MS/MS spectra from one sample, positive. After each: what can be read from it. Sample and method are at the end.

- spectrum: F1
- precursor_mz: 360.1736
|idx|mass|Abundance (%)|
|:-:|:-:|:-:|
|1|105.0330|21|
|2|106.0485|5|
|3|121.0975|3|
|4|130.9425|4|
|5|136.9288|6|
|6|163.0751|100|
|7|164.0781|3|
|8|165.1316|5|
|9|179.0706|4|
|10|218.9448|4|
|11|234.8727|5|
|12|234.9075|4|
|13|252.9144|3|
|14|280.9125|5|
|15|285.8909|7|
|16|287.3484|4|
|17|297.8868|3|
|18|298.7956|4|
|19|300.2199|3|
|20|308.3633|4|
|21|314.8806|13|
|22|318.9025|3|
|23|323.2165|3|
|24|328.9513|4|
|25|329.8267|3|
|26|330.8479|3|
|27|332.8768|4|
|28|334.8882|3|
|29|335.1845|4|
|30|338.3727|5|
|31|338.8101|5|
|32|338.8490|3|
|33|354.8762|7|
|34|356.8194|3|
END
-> Best ion formula, uncertain: C19H26N3O2S+. Confidence 0.53. RT = 701 s.
Peak formulas, by exact mass: m/z 163.0751 C10H11O2+ (C9H15N3S lost) | m/z 105.0330 C7H5O+

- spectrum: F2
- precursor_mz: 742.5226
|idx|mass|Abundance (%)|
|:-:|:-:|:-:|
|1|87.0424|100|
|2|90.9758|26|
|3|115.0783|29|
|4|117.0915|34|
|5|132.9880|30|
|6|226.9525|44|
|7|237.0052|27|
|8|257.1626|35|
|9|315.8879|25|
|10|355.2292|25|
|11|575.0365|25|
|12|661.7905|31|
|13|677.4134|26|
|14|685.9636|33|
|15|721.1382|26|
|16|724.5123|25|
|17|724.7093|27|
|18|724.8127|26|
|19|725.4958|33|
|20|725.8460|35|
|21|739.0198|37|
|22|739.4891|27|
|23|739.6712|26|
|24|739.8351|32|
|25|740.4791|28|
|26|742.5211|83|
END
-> Mass differences fit NH3 to 725.4958, H2O to 724.5123. No formula scored well. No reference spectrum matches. RT = 656 s

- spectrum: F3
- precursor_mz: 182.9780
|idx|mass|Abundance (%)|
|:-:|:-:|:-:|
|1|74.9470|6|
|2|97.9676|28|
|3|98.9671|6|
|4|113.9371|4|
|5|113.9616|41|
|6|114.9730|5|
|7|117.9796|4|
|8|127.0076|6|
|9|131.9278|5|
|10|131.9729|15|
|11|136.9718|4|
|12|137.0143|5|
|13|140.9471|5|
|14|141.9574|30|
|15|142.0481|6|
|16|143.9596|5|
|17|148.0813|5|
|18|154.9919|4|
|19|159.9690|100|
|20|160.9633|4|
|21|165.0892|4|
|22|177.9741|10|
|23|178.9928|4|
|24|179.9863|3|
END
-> Reads as inorganic or metal-containing ion. Confidence 0.80. RT = 769 s

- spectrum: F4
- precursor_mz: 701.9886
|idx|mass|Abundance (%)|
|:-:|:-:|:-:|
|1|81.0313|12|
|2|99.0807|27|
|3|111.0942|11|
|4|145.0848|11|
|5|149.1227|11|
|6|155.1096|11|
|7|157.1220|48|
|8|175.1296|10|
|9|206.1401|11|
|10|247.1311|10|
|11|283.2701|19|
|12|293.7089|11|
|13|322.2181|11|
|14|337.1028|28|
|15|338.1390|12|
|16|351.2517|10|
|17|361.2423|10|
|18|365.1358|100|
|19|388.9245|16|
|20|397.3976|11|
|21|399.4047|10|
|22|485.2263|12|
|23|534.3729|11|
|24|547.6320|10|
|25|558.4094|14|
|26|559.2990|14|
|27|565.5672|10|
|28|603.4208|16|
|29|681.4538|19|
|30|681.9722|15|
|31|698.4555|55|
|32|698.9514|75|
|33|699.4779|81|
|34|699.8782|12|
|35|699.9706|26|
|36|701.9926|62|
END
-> Small ions: 157.1220 C9H17O2+, 99.0807 C6H11O+. No formula scored well. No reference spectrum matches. RT = 540 s

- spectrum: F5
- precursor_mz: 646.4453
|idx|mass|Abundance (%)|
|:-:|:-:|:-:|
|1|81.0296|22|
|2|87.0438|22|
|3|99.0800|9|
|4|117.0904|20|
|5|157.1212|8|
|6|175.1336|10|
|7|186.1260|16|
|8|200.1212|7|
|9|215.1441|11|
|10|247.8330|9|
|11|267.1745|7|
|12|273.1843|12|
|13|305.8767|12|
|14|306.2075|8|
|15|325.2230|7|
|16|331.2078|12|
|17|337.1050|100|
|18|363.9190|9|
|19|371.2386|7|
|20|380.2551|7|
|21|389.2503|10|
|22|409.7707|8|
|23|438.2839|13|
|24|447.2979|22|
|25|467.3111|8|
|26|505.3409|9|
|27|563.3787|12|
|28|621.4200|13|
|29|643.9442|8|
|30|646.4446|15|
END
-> Small ions: 99.0800 C6H11O+, 87.0438 C4H7O2+. No formula scored well. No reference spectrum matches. RT = 592 s

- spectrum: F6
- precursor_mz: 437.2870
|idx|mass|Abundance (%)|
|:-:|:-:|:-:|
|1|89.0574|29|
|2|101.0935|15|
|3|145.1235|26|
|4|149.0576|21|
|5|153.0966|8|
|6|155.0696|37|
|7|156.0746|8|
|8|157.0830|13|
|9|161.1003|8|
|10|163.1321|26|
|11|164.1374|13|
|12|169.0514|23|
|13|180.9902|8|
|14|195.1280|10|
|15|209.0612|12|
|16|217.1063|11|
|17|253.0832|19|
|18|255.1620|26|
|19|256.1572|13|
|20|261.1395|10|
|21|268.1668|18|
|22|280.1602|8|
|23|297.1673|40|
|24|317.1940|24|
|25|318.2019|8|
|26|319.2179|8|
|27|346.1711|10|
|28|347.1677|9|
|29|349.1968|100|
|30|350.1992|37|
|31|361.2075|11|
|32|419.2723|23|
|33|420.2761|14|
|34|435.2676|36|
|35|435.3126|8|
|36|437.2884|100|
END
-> Small ions: 163.1321 C8H19O3+, 155.0696 C8H11O3+. No formula scored well. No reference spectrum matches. RT = 352 s

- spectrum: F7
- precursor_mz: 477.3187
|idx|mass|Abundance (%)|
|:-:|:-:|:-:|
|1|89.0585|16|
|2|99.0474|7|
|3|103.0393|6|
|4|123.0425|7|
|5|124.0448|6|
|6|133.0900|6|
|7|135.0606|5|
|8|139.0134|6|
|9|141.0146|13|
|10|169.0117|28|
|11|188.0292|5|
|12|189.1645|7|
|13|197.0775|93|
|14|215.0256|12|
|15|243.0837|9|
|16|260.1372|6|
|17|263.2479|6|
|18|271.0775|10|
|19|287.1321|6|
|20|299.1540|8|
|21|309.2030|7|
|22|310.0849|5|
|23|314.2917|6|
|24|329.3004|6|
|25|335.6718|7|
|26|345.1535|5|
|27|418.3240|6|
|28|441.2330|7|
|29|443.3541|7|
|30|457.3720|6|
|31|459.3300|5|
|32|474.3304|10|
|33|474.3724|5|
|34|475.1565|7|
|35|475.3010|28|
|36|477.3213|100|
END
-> Small ions: 139.0134 C5H3N2O3+, 103.0393 C4H7O3+. No formula scored well. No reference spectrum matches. RT = 412 s

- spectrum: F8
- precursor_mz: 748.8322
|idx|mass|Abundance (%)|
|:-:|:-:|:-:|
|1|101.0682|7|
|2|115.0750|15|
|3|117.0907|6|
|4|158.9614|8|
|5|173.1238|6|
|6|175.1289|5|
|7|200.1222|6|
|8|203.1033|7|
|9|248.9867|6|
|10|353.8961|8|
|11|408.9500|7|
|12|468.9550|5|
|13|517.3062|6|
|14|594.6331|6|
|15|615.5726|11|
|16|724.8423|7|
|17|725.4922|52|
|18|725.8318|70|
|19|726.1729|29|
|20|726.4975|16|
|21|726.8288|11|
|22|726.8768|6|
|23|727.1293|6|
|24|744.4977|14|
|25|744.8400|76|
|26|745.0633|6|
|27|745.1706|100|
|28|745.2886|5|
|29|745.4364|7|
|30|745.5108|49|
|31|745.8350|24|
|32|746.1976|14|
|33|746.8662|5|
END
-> Small ions: 117.0907 C6H13O2+, 115.0750 C6H11O2+. No formula scored well. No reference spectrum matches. RT = 658 s

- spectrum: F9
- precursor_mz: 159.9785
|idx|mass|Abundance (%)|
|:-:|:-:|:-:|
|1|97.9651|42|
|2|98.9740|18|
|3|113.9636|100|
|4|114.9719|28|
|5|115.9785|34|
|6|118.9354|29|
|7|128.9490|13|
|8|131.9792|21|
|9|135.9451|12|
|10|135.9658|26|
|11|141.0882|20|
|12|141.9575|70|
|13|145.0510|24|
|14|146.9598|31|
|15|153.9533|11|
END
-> Reads as inorganic or metal-containing ion. Confidence 0.65. RT = 729 s

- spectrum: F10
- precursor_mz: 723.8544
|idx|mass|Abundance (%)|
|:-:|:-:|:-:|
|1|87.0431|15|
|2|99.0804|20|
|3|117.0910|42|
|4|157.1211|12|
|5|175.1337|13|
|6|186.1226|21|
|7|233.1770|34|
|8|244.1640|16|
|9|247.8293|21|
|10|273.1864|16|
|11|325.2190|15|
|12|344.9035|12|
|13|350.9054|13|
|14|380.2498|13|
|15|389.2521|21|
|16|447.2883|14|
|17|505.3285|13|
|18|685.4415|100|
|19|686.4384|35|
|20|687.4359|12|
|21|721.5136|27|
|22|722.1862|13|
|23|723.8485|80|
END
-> Small ions: 117.0910 C6H13O2+, 99.0804 C6H11O+. No formula scored well. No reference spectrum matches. RT = 650 s

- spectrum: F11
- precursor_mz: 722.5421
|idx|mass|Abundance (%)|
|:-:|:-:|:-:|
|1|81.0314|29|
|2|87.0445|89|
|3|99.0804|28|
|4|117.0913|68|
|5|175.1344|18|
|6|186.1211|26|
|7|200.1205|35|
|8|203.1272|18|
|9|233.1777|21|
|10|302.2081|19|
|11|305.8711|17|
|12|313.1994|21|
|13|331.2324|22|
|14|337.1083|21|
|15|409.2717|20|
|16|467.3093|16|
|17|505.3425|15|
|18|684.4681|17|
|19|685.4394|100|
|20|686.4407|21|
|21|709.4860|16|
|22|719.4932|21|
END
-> Small ions: 117.0913 C6H13O2+, 99.0804 C6H11O+, 87.0445 C4H7O2+. No formula scored well. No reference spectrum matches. RT = 648 s

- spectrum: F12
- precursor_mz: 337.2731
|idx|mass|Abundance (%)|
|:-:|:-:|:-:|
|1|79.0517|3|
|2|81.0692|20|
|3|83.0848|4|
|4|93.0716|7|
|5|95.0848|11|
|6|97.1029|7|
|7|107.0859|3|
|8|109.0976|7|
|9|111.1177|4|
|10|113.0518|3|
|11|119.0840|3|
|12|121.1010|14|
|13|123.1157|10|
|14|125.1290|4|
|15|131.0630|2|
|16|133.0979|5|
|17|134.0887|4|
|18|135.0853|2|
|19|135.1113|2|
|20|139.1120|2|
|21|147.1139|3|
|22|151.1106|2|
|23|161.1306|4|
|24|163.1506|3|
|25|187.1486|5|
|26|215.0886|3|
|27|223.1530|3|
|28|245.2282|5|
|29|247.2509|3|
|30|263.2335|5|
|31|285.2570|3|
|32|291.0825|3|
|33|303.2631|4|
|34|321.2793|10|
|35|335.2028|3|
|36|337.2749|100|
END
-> Ion formula C21H37O3+; adduct and structure open. RT = 404 s

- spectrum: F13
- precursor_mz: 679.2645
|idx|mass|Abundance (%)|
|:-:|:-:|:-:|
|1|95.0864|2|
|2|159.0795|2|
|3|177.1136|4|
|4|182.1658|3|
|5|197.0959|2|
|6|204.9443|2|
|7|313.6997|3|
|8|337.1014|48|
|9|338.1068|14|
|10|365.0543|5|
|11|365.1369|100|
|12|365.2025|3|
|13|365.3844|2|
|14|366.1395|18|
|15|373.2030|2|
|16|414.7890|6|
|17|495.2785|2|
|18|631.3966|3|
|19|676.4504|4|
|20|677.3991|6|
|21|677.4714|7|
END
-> Formula candidates: C39H39N2O9+ (68% of fragment height). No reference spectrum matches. RT = 465 s

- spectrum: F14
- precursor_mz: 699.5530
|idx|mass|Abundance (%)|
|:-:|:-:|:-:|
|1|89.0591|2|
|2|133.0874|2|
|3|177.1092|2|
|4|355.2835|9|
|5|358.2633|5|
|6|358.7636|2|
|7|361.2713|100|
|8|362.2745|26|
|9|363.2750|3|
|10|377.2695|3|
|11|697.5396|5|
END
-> Best ion formula, uncertain: C42H76NaO6+. Confidence 0.58. RT = 404 s.
Peak formulas, by exact mass: m/z 355.2835 C21H39O4+

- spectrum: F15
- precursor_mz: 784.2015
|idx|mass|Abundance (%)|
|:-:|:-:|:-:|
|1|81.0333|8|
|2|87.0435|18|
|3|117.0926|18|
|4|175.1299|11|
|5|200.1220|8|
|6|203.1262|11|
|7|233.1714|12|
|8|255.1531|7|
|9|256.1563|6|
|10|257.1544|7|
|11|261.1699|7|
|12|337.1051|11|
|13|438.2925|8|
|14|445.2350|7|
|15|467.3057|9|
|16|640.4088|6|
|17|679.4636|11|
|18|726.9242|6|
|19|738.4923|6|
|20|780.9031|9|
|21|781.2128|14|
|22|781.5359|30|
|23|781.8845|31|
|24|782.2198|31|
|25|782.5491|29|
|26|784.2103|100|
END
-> Small ions: 87.0435 C4H7O2+, 81.0333 C5H5O+. No formula scored well. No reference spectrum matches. RT = 591 s

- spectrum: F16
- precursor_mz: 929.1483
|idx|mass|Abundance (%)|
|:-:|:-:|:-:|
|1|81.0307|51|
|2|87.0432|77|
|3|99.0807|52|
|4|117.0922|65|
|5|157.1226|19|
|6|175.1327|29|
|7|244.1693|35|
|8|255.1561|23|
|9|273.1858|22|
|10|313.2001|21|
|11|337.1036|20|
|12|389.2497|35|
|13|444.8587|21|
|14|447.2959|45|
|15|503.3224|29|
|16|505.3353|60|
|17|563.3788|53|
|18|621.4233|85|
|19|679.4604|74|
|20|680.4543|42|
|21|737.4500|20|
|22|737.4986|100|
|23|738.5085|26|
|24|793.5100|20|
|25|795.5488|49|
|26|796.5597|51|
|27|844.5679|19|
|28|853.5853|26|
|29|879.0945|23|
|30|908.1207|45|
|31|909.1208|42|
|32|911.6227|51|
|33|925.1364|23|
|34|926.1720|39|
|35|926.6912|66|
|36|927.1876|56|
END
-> Small ions: 157.1226 C9H17O2+, 99.0807 C6H11O+, 87.0432 C4H7O2+. No formula scored well. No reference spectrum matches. RT = 578 s

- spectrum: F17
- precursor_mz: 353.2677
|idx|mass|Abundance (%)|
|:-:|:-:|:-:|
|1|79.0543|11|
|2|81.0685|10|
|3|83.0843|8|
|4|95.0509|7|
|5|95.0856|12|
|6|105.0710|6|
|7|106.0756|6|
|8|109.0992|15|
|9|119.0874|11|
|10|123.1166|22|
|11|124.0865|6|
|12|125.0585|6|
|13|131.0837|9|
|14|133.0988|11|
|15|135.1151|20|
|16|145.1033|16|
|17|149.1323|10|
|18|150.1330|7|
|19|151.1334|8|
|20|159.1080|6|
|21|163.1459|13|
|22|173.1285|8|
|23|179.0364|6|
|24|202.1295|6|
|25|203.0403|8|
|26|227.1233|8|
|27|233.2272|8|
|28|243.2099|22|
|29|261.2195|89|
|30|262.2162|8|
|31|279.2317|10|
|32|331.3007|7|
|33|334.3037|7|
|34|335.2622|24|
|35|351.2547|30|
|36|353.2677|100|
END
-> Tentatively the lipid MG 18:3 (C21H36O4, [M+H]+). Confidence 0.58. RT = 380 s.
Peak formulas, by exact mass: m/z 353.2677 precursor | m/z 279.2317 C18H31O2+ (C3H6O2 lost) | m/z 261.2195 C18H29O+ (C3H8O3 lost) | m/z 243.2099 C18H27+ (C3H10O4 lost) | m/z 149.1323 C11H17+ | m/z 125.0585 C7H9O2+ | m/z 123.1166 C9H15+ | m/z 95.0856 C7H11+ | m/z 79.0543 C6H7+

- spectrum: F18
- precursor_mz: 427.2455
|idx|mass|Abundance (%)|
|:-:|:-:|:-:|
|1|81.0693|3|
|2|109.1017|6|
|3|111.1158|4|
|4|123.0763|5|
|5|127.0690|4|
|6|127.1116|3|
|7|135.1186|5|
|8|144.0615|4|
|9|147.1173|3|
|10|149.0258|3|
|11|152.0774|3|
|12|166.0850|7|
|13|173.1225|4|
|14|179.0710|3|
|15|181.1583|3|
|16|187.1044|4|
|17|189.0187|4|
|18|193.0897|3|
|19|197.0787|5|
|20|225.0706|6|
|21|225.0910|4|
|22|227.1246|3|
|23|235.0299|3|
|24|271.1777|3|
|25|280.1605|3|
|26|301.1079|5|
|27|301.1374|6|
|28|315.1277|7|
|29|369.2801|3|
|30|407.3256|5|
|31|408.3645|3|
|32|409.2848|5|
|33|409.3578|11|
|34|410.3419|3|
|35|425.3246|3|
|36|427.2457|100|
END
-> Small ions: 127.1116 C8H15O+, 81.0693 C6H9+. No formula scored well. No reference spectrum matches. RT = 423 s

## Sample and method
Species: Homo sapiens
Acquired on: maXis
Material: feces
Dataset: Danone fermentation study
